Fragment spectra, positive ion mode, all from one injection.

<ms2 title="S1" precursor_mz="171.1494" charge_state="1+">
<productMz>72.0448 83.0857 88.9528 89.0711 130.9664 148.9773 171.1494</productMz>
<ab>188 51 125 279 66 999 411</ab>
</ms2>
Tentative composition C9H19N2O+. Much of the strong signal is not assigned to this ion. tR 4.8 min.

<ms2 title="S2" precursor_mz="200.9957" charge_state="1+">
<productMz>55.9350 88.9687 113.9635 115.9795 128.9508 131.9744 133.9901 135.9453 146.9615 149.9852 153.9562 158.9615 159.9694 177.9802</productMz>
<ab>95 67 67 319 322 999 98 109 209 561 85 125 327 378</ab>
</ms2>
Reads as inorganic or metal-containing ion. tR 4.8 min.

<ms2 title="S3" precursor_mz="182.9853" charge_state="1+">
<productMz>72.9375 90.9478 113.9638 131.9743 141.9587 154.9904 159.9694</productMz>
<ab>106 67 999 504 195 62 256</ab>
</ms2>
Reads as inorganic or metal-containing ion. tR 4.9 min.

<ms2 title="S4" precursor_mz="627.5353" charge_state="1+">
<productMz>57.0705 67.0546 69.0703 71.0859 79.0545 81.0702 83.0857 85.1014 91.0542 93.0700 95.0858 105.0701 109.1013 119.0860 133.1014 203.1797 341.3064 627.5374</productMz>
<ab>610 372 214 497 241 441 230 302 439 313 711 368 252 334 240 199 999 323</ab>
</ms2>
Tentative composition C41H71O4+. tR 4.9 min.
Assigned peaks: 57.0705 C4H9+ | 67.0546 C5H7+ | 69.0703 C5H9+ | 71.0859 C5H11+ | 79.0545 C6H7+ | 81.0702 C6H9+ | 83.0857 C6H11+ | 85.1014 C6H13+ | 91.0542 C7H7+ | 93.0700 C7H9+ | 95.0858 C7H11+ | 105.0701 C8H9+ | 109.1013 C8H13+ | 119.0860 C9H11+ | 133.1014 C10H13+ | 203.1797 C15H23+ | 341.3064 C21H41O3+ | 627.5374 C41H71O4+ precursor

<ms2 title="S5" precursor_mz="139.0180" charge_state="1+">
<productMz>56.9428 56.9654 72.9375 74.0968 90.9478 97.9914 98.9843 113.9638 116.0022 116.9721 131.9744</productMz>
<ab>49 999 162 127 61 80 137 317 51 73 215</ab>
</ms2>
Reads as inorganic or metal-containing ion. tR 5.0 min.

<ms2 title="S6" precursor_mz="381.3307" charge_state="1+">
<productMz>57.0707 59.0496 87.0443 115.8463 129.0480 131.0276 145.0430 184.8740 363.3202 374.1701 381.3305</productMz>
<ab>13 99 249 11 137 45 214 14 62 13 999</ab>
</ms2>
Mass differences fit H2O to 363.3202. Small ions: 87.0443 C4H7O2+, 59.0496 C3H7O+, 57.0707 C4H9+. tR 5.0 min.

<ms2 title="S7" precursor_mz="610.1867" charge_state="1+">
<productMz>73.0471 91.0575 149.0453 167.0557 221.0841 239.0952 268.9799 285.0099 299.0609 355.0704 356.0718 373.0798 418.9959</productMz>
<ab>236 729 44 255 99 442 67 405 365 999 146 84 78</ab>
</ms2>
Reads as siloxane background ion. tR 5.0 min.

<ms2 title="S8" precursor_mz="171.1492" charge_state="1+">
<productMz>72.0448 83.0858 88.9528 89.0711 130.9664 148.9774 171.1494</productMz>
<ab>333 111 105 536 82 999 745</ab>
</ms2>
Tentative composition C9H19N2O+. tR 5.0 min.

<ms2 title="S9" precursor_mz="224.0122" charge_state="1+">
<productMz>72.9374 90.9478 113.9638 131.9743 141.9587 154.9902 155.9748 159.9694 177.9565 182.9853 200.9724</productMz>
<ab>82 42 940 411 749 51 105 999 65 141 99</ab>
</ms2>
Reads as inorganic or metal-containing ion. tR 5.0 min.

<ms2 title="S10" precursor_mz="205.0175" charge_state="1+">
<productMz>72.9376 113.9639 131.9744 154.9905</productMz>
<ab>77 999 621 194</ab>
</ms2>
Reads as inorganic or metal-containing ion. tR 5.0 min.

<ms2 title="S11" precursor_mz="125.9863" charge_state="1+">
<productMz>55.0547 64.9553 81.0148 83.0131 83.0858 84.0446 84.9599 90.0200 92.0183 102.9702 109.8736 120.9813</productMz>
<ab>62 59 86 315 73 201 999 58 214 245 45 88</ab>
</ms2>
Reads as inorganic or metal-containing ion. tR 5.0 min.

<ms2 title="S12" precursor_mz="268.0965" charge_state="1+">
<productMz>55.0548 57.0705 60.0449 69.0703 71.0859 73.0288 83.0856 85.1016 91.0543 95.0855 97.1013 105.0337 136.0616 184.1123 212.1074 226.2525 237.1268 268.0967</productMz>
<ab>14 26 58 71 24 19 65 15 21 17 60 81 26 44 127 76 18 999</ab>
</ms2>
Tentative composition C16H14NO3+. The call may need more than this one scan. tR 5.1 min.

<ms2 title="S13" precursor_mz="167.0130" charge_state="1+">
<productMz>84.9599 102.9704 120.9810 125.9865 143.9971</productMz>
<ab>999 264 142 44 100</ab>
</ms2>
Reads as inorganic or metal-containing ion. tR 5.1 min.

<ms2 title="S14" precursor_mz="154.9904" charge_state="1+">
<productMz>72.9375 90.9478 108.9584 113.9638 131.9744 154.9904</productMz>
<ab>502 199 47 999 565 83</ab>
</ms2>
Reads as inorganic or metal-containing ion. tR 5.1 min.

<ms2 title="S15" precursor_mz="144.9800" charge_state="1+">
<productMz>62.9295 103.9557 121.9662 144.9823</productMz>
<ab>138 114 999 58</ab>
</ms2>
Reads as inorganic or metal-containing ion. A better scan would help confirm this. tR 5.1 min.

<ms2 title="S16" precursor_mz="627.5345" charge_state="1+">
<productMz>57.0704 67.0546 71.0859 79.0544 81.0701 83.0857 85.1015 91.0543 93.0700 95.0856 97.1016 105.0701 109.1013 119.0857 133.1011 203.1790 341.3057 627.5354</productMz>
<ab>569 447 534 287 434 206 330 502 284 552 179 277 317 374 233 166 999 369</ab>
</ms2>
Tentative composition C41H71O4+. tR 5.1 min.
Assigned peaks: 57.0704 C4H9+ | 67.0546 C5H7+ | 71.0859 C5H11+ | 79.0544 C6H7+ | 81.0701 C6H9+ | 83.0857 C6H11+ | 85.1015 C6H13+ | 91.0543 C7H7+ | 93.0700 C7H9+ | 95.0856 C7H11+ | 97.1016 C7H13+ | 105.0701 C8H9+ | 109.1013 C8H13+ | 119.0857 C9H11+ | 133.1011 C10H13+ | 203.1790 C15H23+ | 341.3057 C21H41O3+ | 627.5354 C41H71O4+ precursor

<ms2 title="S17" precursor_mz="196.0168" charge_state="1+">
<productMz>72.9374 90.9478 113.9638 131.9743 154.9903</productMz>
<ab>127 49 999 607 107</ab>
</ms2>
Reads as inorganic or metal-containing ion. tR 5.2 min.

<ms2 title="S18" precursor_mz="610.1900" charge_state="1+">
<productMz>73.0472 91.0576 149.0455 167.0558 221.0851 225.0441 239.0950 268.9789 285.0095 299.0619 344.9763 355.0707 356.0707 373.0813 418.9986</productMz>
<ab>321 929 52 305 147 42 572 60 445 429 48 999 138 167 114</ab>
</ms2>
Reads as siloxane background ion. tR 5.2 min.

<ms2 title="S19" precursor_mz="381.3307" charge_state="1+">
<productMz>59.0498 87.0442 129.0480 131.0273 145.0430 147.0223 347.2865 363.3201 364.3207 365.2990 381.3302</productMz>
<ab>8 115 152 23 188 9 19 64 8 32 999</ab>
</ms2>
Mass differences fit H2O to 363.3201. Small ions: 87.0442 C4H7O2+. tR 5.2 min.

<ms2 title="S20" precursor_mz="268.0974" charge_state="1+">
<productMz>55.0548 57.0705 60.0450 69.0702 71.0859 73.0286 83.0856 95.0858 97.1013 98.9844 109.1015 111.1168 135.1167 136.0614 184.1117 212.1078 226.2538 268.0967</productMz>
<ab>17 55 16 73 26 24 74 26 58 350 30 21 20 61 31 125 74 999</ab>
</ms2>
Tentative composition C16H14NO3+. The call may need more than this one scan. tR 5.3 min.

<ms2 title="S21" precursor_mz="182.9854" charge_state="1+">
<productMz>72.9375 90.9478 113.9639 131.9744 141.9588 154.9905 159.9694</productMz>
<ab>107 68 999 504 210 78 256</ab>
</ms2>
Reads as inorganic or metal-containing ion. tR 5.3 min.

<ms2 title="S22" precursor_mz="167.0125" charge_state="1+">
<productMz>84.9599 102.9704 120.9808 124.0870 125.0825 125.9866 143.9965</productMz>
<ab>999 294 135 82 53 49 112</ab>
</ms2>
Reads as inorganic or metal-containing ion. tR 5.3 min.

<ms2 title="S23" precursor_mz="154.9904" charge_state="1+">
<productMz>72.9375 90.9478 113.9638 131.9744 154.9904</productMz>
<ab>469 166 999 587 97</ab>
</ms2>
Reads as inorganic or metal-containing ion. tR 5.3 min.

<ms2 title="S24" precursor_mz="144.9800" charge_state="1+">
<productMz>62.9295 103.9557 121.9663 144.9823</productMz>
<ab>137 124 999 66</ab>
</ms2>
Reads as inorganic or metal-containing ion. A better scan would help confirm this. tR 5.3 min.

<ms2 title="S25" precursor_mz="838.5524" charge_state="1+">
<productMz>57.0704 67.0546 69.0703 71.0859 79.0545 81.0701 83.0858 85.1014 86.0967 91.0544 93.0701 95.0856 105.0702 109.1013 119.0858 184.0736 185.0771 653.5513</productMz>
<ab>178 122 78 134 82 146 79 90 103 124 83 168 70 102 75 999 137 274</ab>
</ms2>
Small ions: 119.0858 C9H11+, 109.1013 C8H13+, 105.0702 C8H9+, 95.0856 C7H11+, 93.0701 C7H9+, 91.0544 C7H7+, 86.0967 C5H12N+, 85.1014 C6H13+, 83.0858 C6H11+, 81.0701 C6H9+, 79.0545 C6H7+, 71.0859 C5H11+, 69.0703 C5H9+, 67.0546 C5H7+, 57.0704 C4H9+. tR 5.3 min.

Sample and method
Organism: Homo sapiens
MS platform: Q Exactive
Method: C18 positive ESI, Q Exactive
Data set: Amerindians UrbanizationGradient
MassIVE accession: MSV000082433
